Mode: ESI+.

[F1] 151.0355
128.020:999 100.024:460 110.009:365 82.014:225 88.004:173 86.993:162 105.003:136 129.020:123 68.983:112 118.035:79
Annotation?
Reads as magnesium adduct ion (MgC5H7N2O2+). Confidence 0.79. It comes off at 294 s.

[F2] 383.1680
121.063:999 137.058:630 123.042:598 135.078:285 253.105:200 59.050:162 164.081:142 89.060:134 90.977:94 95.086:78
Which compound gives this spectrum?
Low-mass fragments fit 95.086 C7H11+, 89.060 C4H9O2+, 59.050 C3H7O+. Tentative formulas, best first: C17H28NaO8+ (score 0.31, explains 74%). It comes off at 294 s.

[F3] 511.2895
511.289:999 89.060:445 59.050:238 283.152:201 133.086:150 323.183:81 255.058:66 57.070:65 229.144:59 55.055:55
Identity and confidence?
Ion C25H44NaO9+, likely [M+Na]+ of C25H44O9; structure open. Another ion of the same compound would help confirm this. Confidence 0.76. It comes off at 295 s.

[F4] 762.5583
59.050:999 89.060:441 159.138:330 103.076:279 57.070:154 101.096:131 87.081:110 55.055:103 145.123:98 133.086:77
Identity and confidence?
Best ion formula, uncertain: C37H80NO14+. Class: Organooxygen compounds. Confidence 0.84. It comes off at 296 s.

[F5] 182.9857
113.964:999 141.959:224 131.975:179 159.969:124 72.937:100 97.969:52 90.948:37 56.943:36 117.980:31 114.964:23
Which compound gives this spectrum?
Likely inorganic or metal-containing ion. Confidence 0.80. It comes off at 297 s.

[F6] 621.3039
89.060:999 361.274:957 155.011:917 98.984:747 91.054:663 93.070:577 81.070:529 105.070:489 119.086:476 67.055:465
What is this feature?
Assigned ions: 361.274 C23H37O3+, 155.011 C3H8O5P+, 89.060 C4H9O2+. Likely the lipid LPI 20:4 (C29H49O12P, [M+H]+). Confidence 0.88. It comes off at 298 s.

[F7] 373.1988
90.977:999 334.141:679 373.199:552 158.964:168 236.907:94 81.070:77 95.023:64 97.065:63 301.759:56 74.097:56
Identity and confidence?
Best ion formula, uncertain: C20H30NaO5+. Another ion of the same compound would help confirm this. Some main peaks are unassigned, so the spectrum may be mixed. It comes off at 299 s.

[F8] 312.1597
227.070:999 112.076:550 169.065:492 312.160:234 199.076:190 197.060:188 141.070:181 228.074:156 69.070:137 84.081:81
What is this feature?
Likely Piperettine, O=C(C=CC=CC=Cc1ccc2c(c1)OCO2)N1CCCCC1 (C19H21NO3, [M+H]+). Class: Benzodioxoles. Confidence 0.72. It comes off at 300 s.
Candidates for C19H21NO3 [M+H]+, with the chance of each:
Piperettine, O=C(C=CC=CC=Cc1ccc2c(c1)OCO2)N1CCCCC1 (0.72)
something else (0.28)

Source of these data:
Species: Homo sapiens
Instrument: Q Exactive
Study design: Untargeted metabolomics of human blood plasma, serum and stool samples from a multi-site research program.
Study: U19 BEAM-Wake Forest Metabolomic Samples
